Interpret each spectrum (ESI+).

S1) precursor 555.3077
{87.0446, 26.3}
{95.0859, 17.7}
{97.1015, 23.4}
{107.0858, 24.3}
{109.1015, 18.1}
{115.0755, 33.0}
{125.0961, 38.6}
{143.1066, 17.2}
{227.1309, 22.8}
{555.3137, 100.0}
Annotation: Small ions: 143.1066 C8H15O2+, 115.0755 C6H11O2+, 109.1015 C8H13+, 107.0858 C8H11+, 97.1015 C7H13+, 95.0859 C7H11+, 87.0446 C4H7O2+. Eluted at 4.5 min.

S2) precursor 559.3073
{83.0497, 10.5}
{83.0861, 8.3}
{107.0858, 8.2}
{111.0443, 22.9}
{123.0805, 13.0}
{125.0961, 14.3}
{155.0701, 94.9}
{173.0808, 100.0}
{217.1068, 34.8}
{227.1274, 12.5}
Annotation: Small ions: 173.0808 C8H13O4+, 155.0701 C8H11O3+, 111.0443 C6H7O2+, 107.0858 C8H11+, 83.0861 C6H11+, 83.0497 C5H7O+. Ranked ion formulas (unconfirmed): C23H47N2O13+ (score 0.31, explains 100%). Eluted at 4.5 min.

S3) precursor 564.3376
{83.0861, 59.5} C6H11+
{97.1016, 53.2} C7H13+
{125.0962, 84.5}
{175.0965, 57.4} C8H15O4+
{189.1119, 79.8} C9H17O4+
{213.1119, 62.5} C11H17O4+
{227.1275, 100.0} C12H19O4+
{245.1378, 53.5} C12H21O5+
{511.2895, 40.6} C27H43O9+ (2 H2O + NH3 lost)
{529.3005, 41.7} C27H45O10+ (H2O + NH3 lost)
Annotation: Best ion formula, uncertain: C27H50NO11+. Eluted at 4.5 min.

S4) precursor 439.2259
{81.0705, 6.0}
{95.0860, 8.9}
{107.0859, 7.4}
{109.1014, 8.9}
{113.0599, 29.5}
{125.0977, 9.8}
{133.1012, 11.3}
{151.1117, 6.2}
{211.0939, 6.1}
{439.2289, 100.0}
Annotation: Small ions: 151.1117 C10H15O+, 133.1012 C10H13+, 113.0599 C6H9O2+, 109.1014 C8H13+, 107.0859 C8H11+, 95.0860 C7H11+, 81.0705 C6H9+. Eluted at 4.4 min.

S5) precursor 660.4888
{97.1015, 23.9} C7H13+
{103.0769, 30.6}
{107.0859, 21.4} C8H11+
{115.0756, 24.0} C6H11O2+
{117.0912, 100.0} C6H13O2+
{125.0962, 37.1}
{149.0963, 17.2}
{175.1329, 33.7} C9H19O3+
{189.1120, 27.6} C9H17O4+
{227.1276, 54.3} C12H19O4+
Annotation: Likely formula C32H66O12 ([M+NH4]+, ion C32H70NO12+). A better scan would help confirm this. Estimated probability 0.84. Eluted at 4.5 min.
Candidates for C32H66O12 [M+NH4]+, with the chance of each: 0.07 CC(O)COC(C)COC(C)COC(C)COC(C)COC(C)COC(C)COC(C)COC(C)COC(C)COCCO (in silico) | 0.05 CC(CO)OCC(C)OCC(C)OCC(C)OCC(C)OCC(C)OCC(C)OCC(C)OCC(C)OCC(C)OCCO (in silico) | 0.03 CCOCC(O)COC(C)COC(C)COC(C)COC(C)COC(C)COC(C)COC(C)COC(C)COC(C)CO | 0.85 none of these

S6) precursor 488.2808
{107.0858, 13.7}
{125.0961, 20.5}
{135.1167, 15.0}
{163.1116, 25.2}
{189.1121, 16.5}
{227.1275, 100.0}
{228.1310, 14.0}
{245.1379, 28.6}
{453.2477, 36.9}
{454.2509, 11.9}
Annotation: Small ions: 163.1116 C11H15O+, 135.1167 C10H15+, 107.0858 C8H11+. Eluted at 4.5 min.

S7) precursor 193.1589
{81.0705, 7.1} C6H9+
{93.0704, 53.7} C7H9+
{105.0702, 6.3} C8H9+ (C5H12O lost)
{107.0859, 13.5} C8H11+ (C5H10O lost)
{119.0857, 11.4} C9H11+ (C4H10O lost)
{133.1012, 9.3} C10H13+ (C3H8O lost)
{135.1169, 100.0} C10H15+ (C3H6O lost)
{136.1201, 12.6}
{175.1481, 24.8} C13H19+ (H2O lost)
{193.1588, 5.4} precursor
Annotation: Likely formula C13H20O ([M+H]+, ion C13H21O+). Estimated probability 0.79. Eluted at 4.4 min.
Candidates for C13H20O [M+H]+, with the chance of each: 0.10 Ionone, CC(=O)C=CC1C(C)=CCCC1(C)C | 0.05 1-(3-methyl-6-prop-1-en-2-ylcyclohex-2-en-1-yl)propan-2-one, C=C(C)C1CCC(C)=CC1CC(C)=O | 0.04 pseudoionone, CC(=O)C=CC=C(C)CCC=C(C)C | 0.81 none of these

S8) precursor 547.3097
{83.0861, 58.0} C6H11+
{97.1015, 56.0} C7H13+
{111.0807, 37.8} C7H11O+
{125.0962, 100.0}
{143.0702, 39.0} C7H11O3+
{175.0964, 52.9} C8H15O4+
{189.1119, 88.5} C9H17O4+
{213.1118, 48.8} C11H17O4+
{227.1275, 96.1} C12H19O4+
{245.1378, 47.1} C12H21O5+
Annotation: Best ion formula, uncertain: C27H47O11+. Eluted at 4.5 min.

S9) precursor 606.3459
{97.1016, 39.7} C7H13+
{125.0962, 79.8}
{139.0754, 51.5} C8H11O2+
{173.0810, 65.3} C8H13O4+
{189.1120, 69.3} C9H17O4+
{201.1121, 42.3} C10H17O4+
{227.1275, 100.0} C12H19O4+
{245.1423, 40.8}
{373.1846, 36.5} C18H29O8+
{415.2326, 43.1} C21H35O8+
Annotation: Best ion formula, uncertain: C29H52NO12+. Eluted at 4.4 min.

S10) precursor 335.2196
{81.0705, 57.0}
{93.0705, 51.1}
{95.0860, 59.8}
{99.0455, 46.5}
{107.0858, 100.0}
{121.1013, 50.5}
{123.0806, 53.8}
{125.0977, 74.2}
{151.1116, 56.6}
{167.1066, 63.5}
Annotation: Small ions: 151.1116 C10H15O+, 107.0858 C8H11+, 95.0860 C7H11+, 81.0705 C6H9+. Eluted at 4.4 min.

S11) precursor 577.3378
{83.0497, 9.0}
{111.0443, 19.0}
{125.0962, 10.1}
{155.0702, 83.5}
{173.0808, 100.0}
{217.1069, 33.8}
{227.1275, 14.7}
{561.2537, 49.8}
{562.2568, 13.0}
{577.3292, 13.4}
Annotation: Small ions: 173.0808 C8H13O4+, 155.0702 C8H11O3+, 111.0443 C6H7O2+, 83.0497 C5H7O+. Eluted at 4.5 min.

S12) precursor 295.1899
{81.0704, 38.9} C6H9+
{93.0703, 34.2} C7H9+
{95.0859, 50.0} C7H11+
{107.0858, 38.6} C8H11+
{109.1015, 29.3} C8H13+
{121.1013, 44.4}
{125.0962, 79.0}
{209.1170, 100.0} C12H17O3+ (C5H10O lost)
{211.0751, 53.4}
{277.2208, 35.3}
Annotation: Likely formula C17H26O4 ([M+H]+, ion C17H27O4+). Estimated probability 0.80. Eluted at 4.4 min.

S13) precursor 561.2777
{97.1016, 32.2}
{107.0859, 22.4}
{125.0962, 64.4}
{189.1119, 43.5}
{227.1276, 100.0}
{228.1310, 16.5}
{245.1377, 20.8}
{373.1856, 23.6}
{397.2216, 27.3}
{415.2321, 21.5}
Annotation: Small ions: 107.0859 C8H11+, 97.1016 C7H13+. Eluted at 4.5 min.

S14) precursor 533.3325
{83.0860, 8.7} C6H11+
{97.1015, 7.4} C7H13+
{111.0443, 11.0} C6H7O2+
{125.0962, 11.8}
{155.0701, 36.7} C8H11O3+
{173.0807, 100.0} C8H13O4+
{174.0840, 6.5}
{189.1119, 8.3} C9H17O4+
{517.2274, 28.0}
{518.2309, 6.1}
Annotation: Best ion formula, uncertain: C27H49O10+. Eluted at 4.5 min.

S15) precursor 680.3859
{97.1016, 34.6} C7H13+
{107.0859, 25.9} C8H11+
{121.1013, 20.9}
{125.0962, 65.7}
{189.1121, 76.9} C9H17O4+
{227.1275, 100.0} C12H19O4+
{245.1380, 22.9} C12H21O5+
{415.2315, 21.7} C21H35O8+
{457.2428, 20.1} C23H37O9+
{475.2534, 34.2} C23H39O10+
Annotation: Best ion formula, uncertain: C32H58NO14+. Eluted at 4.5 min.

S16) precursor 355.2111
{93.0704, 11.7} C7H9+
{95.0860, 8.7} C7H11+
{107.0859, 76.5} C8H11+
{108.0892, 8.4}
{121.1014, 13.7}
{125.0961, 14.3}
{149.0960, 14.1}
{167.1066, 100.0} C10H15O2+
{168.1099, 12.8}
{189.1122, 14.3} C9H17O4+
Annotation: Likely formula C19H30O6 ([M+H]+, ion C19H31O6+). Estimated probability 0.86. Eluted at 4.4 min.

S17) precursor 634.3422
{97.1016, 29.0} C7H13+
{125.0961, 54.2}
{139.0753, 46.3} C8H11O2+
{167.0701, 32.8} C9H11O3+
{189.1119, 47.7} C9H17O4+
{227.1275, 100.0} C12H19O4+
{245.1380, 24.3} C12H21O5+
{411.1987, 26.7}
{415.2322, 35.7} C21H35O8+
{581.2914, 15.6}
Annotation: Best ion formula, uncertain: C30H52NO13+. Estimated probability 0.69. Eluted at 4.5 min.

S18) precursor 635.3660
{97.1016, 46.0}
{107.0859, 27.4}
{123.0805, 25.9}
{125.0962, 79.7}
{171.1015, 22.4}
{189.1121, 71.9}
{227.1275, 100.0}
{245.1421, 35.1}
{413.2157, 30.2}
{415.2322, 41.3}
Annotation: Small ions: 171.1015 C9H15O3+, 107.0859 C8H11+, 97.1016 C7H13+. Eluted at 4.4 min.

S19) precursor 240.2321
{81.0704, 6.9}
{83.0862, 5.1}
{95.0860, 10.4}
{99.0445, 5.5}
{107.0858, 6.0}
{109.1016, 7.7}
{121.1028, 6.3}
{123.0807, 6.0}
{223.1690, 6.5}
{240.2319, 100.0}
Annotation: Best ion formula, uncertain: C15H30NO+. Eluted at 4.4 min.

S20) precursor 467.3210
{87.0446, 99.4} C4H7O2+
{93.0713, 9.0}
{95.0859, 10.0} C7H11+
{97.0653, 12.0} C6H9O+
{99.0445, 9.6} C5H7O2+
{101.0601, 100.0} C5H9O2+
{107.0858, 11.2} C8H11+
{109.0652, 9.2} C7H9O+
{115.0756, 41.8} C6H11O2+
{125.0963, 12.5}
Annotation: Best ion formula, uncertain: C23H47O9+. This ion alone may not settle the call. Estimated probability 0.53. Eluted at 4.4 min.

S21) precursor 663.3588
{95.0506, 19.8}
{97.1016, 46.2} C7H13+
{107.0871, 27.7}
{121.1028, 25.4}
{125.0962, 82.6}
{189.1120, 77.8} C9H17O4+
{227.1310, 100.0}
{245.1422, 22.3}
{415.2320, 31.9} C21H35O8+
{475.2529, 21.8} C23H39O10+
Annotation: Likely formula C32H54O14 ([M+H]+, ion C32H55O14+). Estimated probability 0.89. Eluted at 4.5 min.

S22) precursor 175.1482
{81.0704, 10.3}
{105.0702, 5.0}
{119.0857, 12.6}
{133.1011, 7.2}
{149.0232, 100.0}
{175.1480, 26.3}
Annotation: Composition C13H19+; not identified further. This ion alone may not settle the call. Some main peaks are unassigned, so the spectrum may be mixed. Eluted at 4.4 min.

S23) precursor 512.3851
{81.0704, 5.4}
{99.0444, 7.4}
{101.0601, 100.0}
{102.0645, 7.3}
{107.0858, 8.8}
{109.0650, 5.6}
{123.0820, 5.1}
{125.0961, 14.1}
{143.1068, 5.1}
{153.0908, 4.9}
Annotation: Small ions: 143.1068 C8H15O2+, 109.0650 C7H9O+, 107.0858 C8H11+, 101.0601 C5H9O2+, 99.0444 C5H7O2+, 81.0704 C6H9+. Eluted at 4.4 min.

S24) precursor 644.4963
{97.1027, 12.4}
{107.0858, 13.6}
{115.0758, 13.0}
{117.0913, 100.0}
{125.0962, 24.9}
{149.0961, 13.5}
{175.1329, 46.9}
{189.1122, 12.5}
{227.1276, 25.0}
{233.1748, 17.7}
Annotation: Small ions: 117.0913 C6H13O2+, 115.0758 C6H11O2+, 107.0858 C8H11+. Eluted at 4.5 min.

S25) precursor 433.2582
{81.0704, 9.1} C6H9+
{97.1015, 10.9} C7H13+
{107.0858, 9.8} C8H11+
{109.1014, 12.2} C8H13+
{125.0962, 23.0}
{189.1119, 15.8} C9H17O4+
{227.1274, 27.5} C12H19O4+
{245.1422, 15.2}
{399.2372, 15.3}
{433.2570, 100.0} precursor
Annotation: Best ion formula, uncertain: C25H37O6+. This ion alone may not settle the call. Estimated probability 0.51. Eluted at 4.5 min.

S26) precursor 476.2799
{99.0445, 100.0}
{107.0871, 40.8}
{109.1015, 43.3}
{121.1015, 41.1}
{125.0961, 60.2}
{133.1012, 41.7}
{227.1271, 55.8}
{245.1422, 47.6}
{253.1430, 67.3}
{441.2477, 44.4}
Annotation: Small ions: 133.1012 C10H13+, 109.1015 C8H13+, 99.0445 C5H7O2+. Eluted at 4.5 min.

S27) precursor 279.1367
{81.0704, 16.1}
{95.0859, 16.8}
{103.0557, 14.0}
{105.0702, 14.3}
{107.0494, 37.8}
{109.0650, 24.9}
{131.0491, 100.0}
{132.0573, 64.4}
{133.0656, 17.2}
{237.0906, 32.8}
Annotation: Neutral losses: C3H6 to 237.0906. Small ions: 109.0650 C7H9O+, 107.0494 C7H7O+, 105.0702 C8H9+, 95.0859 C7H11+, 81.0704 C6H9+. Ranked ion formulas (unconfirmed): C14H20ClN4+ (score 0.25, explains 68%); C11H23N2O4S+ (score 0.15, explains 79%). Eluted at 4.4 min.

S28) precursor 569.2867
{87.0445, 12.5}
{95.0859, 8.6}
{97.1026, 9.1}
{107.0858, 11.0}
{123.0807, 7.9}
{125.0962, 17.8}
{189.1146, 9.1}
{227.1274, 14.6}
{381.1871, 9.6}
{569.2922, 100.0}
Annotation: Small ions: 107.0858 C8H11+, 95.0859 C7H11+, 87.0445 C4H7O2+. Eluted at 4.5 min.

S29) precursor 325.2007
{81.0705, 73.4} C6H9+
{93.0703, 60.6} C7H9+
{95.0860, 100.0} C7H11+
{99.0819, 77.4}
{107.0858, 88.7} C8H11+
{109.0651, 52.2} C7H9O+
{109.1027, 73.2}
{123.0806, 81.4}
{137.0961, 51.6} C9H13O+
{209.1172, 52.8} C12H17O3+
Annotation: A weak lead: FA 18:4;O3, C18H28O5, [M+H]+. Estimated probability 0.51. Eluted at 4.5 min.

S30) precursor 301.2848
{81.0712, 4.1}
{83.0870, 4.2}
{95.0859, 7.0} C7H11+
{109.1015, 4.6} C8H13+
{137.0597, 5.6}
{240.2319, 100.0} C15H30NO+ (C2H7NO lost)
{241.2353, 22.7}
{301.2847, 12.3} precursor
Annotation: Likely lauramidopropyl dimethylamine oxide, CCCCCCCCCCCC(=O)NCCC[N+](C)(C)[O-] or a close isomer (C17H36N2O2, [M+H]+). Estimated probability 0.72. Eluted at 4.5 min.
Candidates for C17H36N2O2 [M+H]+, with the chance of each: 0.72 lauramidopropyl dimethylamine oxide, CCCCCCCCCCCC(=O)NCCC[N+](C)(C)[O-] | 0.28 none of these

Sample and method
Listed for the study as a whole: Homo sapiens, environmental samples
Mass spectrometer: Orbitrap (Q-Exactive)
Study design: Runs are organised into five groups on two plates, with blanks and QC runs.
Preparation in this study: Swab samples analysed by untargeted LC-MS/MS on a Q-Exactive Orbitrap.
Run details: material: swab
Accession: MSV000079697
